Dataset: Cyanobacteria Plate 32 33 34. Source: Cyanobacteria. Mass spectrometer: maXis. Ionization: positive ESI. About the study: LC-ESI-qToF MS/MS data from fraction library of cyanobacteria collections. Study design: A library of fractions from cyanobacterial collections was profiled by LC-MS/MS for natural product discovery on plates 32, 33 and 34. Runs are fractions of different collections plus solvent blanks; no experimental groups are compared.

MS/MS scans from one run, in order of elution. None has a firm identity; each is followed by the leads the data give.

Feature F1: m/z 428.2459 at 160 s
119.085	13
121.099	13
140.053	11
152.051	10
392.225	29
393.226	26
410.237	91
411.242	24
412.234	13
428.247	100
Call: Ion formula probably C22H38NO5S+. Another ion of the same compound would help confirm this. Estimated probability 0.60.
Peak formulas, by exact mass: 119.085 C9H11+; 140.053 C7H10NS+; 392.225 C22H34NO3S+ (loss of 2 H2O); 410.237 C22H36NO4S+ (loss of H2O); 428.247 precursor

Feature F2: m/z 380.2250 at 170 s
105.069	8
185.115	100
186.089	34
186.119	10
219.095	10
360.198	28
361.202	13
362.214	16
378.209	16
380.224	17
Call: Mass differences fit H2O to 362.214. Low-mass fragments fit 105.069 C8H9+.

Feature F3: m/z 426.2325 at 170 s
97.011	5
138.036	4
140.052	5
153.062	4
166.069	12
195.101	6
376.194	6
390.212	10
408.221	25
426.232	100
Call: Ion formula probably C22H36NO5S+. This scan alone may not settle the call. Estimated probability 0.77.
Peak formulas, by exact mass: 97.011 C5H5S+; 138.036 C7H8NS+; 140.052 C7H10NS+; 166.069 C9H12NS+; 195.101 C11H15O3+; 376.194 C21H30NO3S+ (loss of CH6O2); 390.212 C22H32NO3S+ (loss of 2 H2O); 408.221 C22H34NO4S+ (loss of H2O); 426.232 precursor

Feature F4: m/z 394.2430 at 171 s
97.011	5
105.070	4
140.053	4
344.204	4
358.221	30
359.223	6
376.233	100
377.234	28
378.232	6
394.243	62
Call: Ion formula probably C22H36NO3S+. This scan alone may not settle the call. Estimated probability 0.80.
Peak formulas, by exact mass: 97.011 C5H5S+; 105.070 C8H9+; 140.053 C7H10NS+; 344.204 C21H30NOS+ (loss of CH6O2); 358.221 C22H32NOS+ (loss of 2 H2O); 376.233 C22H34NO2S+ (loss of H2O); 394.243 precursor

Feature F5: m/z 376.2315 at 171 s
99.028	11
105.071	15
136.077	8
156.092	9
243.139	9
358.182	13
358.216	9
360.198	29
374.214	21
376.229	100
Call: Tentative formulas, best first: C16H35NNaO7+ (63% of fragment height). Top candidate: [M+Na]+ of C16H35NO7. Under C16H35NNaO7+: fragment formulas: 360.198 C15H31NNaO7+, 105.071 C8H9+.

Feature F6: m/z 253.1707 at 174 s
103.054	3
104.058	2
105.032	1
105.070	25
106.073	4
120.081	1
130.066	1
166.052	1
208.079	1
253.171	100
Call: C17H21N2+; most likely C17H20N2 as [M+H]+. No structure assigned. This scan alone may not settle the call. Estimated probability 0.84.
Peak formulas, by exact mass: 103.054 C8H7+; 105.070 C8H9+; 120.081 C8H10N+; 130.066 C9H8N+; 253.171 precursor

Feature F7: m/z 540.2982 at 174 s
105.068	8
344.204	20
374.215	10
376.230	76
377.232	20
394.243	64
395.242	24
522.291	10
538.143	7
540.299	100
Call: Tentative formulas, best first: C26H47NNaO7S+ (81% of fragment height).

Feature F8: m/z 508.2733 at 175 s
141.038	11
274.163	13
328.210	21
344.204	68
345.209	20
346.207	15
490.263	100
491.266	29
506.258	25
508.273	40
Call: Ion formula probably C27H42NO6S+. This scan alone may not settle the call. Estimated probability 0.85.
Peak formulas, by exact mass: 141.038 C3H9O6+; 328.210 C21H30NS+; 490.263 C27H40NO5S+ (loss of H2O); 508.273 precursor

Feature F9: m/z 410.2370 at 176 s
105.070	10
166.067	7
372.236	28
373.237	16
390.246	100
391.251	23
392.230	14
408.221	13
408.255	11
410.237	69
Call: Ion formula probably C22H36NO4S+. This scan alone may not settle the call. Much of the strong signal is not assigned to this ion.

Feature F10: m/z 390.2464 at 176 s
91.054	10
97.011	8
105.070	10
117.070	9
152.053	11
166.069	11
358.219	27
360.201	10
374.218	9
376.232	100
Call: Ion formula probably C23H36NO2S+. Estimated probability 0.59.
Peak formulas, by exact mass: 91.054 C7H7+; 97.011 C5H5S+; 105.070 C8H9+; 117.070 C9H9+; 152.053 C8H10NS+; 166.069 C9H12NS+; 358.219 C22H32NOS+ (loss of CH4O); 360.201 C21H30NO2S+ (loss of C2H6); 376.232 C22H34NO2S+ (loss of CH2)
Possible structures for C23H35NO2S [M+H]+ (probability): CCC(=O)CC(CCC=CC=CCCC=CC1CSC(C2CC2C)=N1)OC: 21%; other: 79%

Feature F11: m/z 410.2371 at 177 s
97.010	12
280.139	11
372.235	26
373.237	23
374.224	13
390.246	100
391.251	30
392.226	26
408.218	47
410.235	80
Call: Ion formula probably C22H36NO4S+. This scan alone may not settle the call.

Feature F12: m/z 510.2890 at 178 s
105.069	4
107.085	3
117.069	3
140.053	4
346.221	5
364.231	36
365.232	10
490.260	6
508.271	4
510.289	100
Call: Mass differences fit C6H10O4 to 364.231. Tentative formulas, best first: C27H44NO6S+ (100% of fragment height). Under C27H44NO6S+: main product ions: 364.231 C21H34NO2S+, 140.053 C7H10NS+, 117.069 C9H9+, 107.085 C8H11+, 105.069 C8H9+.

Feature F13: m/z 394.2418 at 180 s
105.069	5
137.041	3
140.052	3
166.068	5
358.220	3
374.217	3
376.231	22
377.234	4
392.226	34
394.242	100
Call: Ion formula probably C22H36NO3S+. This scan alone may not settle the call.

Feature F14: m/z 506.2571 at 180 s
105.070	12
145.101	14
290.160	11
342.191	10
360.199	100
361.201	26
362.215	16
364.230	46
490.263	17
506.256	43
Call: Ion formula probably C27H40NO6S+. Another ion of the same compound would help confirm this. Estimated probability 0.59.
Peak formulas, by exact mass: 105.070 C8H9+; 145.101 C11H13+; 290.160 C13H24NO6+; 342.191 C17H28NO6+; 360.199 C21H30NO2S+; 362.215 C21H32NO2S+; 364.230 C21H34NO2S+; 506.256 precursor

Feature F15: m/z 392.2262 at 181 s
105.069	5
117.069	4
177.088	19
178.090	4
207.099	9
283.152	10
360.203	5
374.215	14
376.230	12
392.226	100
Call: Mass differences fit H2O to 374.215. Low-mass fragments fit 105.069 C8H9+.

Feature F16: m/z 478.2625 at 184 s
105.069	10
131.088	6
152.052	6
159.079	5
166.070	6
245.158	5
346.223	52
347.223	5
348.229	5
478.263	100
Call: Ion formula probably C26H40NO5S+.

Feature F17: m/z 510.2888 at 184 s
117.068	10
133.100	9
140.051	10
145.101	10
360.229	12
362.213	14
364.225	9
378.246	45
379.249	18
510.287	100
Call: Mass differences fit C5H8O4 to 378.246. Low-mass fragments fit 145.101 C11H13+, 133.100 C10H13+.

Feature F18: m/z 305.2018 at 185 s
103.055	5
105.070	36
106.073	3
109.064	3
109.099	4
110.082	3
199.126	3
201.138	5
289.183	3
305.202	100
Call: C21H25N2+; most likely C21H24N2 as [M+H]+. No structure assigned. Estimated probability 0.90.
Peak formulas, by exact mass: 103.055 C8H7+; 105.070 C8H9+; 201.138 C13H17N2+; 305.202 precursor

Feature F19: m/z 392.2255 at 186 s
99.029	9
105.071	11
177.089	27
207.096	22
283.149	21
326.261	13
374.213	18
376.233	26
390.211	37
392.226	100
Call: Mass differences fit H2O to 374.213. Low-mass fragments fit 105.071 C8H9+.

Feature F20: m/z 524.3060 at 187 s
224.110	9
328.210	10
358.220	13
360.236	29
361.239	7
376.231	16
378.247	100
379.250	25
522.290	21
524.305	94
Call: Ion formula probably C28H46NO6S+. Estimated probability 0.68.
Peak formulas, by exact mass: 224.110 C12H18NOS+; 358.220 C22H32NOS+; 376.231 C22H34NO2S+; 378.247 C22H36NO2S+; 524.305 precursor

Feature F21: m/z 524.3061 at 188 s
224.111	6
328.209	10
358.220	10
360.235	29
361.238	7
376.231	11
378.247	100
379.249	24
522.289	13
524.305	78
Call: Ion formula probably C28H46NO6S+. Estimated probability 0.68.
Peak formulas, by exact mass: 224.111 C12H18NOS+; 328.209 C21H30NS+; 358.220 C22H32NOS+; 360.235 C22H34NOS+; 376.231 C22H34NO2S+; 378.247 C22H36NO2S+; 524.305 precursor

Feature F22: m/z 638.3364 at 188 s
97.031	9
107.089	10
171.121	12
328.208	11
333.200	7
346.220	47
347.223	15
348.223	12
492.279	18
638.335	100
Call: Mass differences fit C6H10O4 to 492.279.

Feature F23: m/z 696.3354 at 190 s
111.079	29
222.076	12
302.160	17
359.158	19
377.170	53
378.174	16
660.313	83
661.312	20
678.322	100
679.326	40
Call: Mass differences fit H2O to 678.322, 2 H2O to 660.313.

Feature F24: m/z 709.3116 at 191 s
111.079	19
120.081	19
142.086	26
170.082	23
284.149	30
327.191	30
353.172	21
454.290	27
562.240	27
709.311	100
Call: Low-mass fragments fit 170.082 C8H12NO3+, 120.081 C8H10N+.

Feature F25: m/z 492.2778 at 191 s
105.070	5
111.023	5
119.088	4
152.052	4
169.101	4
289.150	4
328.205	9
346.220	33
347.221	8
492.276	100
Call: Ion formula probably C27H42NO5S+. This scan alone may not settle the call. Estimated probability 0.79.
Peak formulas, by exact mass: 105.070 C8H9+; 152.052 C8H10NS+; 169.101 C13H13+; 289.150 C17H23NOS+•; 328.205 C24H26N+; 346.220 C21H32NOS+; 492.276 precursor

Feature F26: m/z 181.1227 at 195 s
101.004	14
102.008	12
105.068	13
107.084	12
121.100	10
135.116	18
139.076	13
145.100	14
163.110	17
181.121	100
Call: Composition C11H17O2+; not identified further. This scan alone may not settle the call.

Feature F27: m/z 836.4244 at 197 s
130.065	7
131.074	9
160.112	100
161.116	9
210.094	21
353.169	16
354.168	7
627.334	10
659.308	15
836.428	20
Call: Low-mass fragments fit 160.112 C11H14N+, 130.065 C9H8N+.

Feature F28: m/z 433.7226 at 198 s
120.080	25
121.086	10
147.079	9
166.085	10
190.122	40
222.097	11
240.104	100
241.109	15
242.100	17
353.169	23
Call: Low-mass fragments fit 121.086 C5H13O3+.

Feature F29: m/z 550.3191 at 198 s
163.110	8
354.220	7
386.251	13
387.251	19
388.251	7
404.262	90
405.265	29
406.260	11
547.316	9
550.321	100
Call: Mass differences fit C6H10O4 to 404.262.

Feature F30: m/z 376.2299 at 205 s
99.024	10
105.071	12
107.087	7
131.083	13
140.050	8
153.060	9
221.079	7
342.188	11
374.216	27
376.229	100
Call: Ion formula probably C22H34NO2S+. This scan alone may not settle the call.

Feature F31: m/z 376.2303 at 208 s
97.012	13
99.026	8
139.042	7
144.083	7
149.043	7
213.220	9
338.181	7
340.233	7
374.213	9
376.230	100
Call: C22H34NO2S+; most likely C22H33NO2S as [M+H]+. No structure assigned. This scan alone may not settle the call. Estimated probability 0.73.
Peak formulas, by exact mass: 99.026 C5H7S+; 144.083 C7H14NS+; 149.043 C9H9S+; 213.220 C14H29O+; 376.230 precursor

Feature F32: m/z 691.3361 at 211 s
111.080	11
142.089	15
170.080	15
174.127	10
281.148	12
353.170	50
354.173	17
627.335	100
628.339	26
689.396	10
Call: Ion formula probably C34H51N4O9S+. Another ion of the same compound would help confirm this. Estimated probability 0.70.
Peak formulas, by exact mass: 111.080 C7H11O+; 170.080 C8H12NO3+; 174.127 C12H16N+; 281.148 C14H21N2O4+; 627.335 C33H47N4O8+ (loss of CH4OS)

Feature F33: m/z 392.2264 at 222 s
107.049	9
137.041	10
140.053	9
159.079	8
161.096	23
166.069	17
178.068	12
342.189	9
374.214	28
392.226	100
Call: Ion formula probably C22H34NO3S+. Estimated probability 0.70.
Peak formulas, by exact mass: 107.049 C7H7O+; 137.041 C8H9S+; 140.053 C7H10NS+; 161.096 C11H13O+; 166.069 C9H12NS+; 178.068 C10H12NS+; 342.189 C21H28NOS+ (loss of CH6O2); 374.214 C22H32NO2S+ (loss of H2O); 392.226 precursor

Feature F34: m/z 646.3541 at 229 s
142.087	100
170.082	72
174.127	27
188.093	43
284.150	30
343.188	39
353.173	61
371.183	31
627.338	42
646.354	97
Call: Low-mass fragments fit 170.082 C8H12NO3+, 142.087 C7H12NO2+.
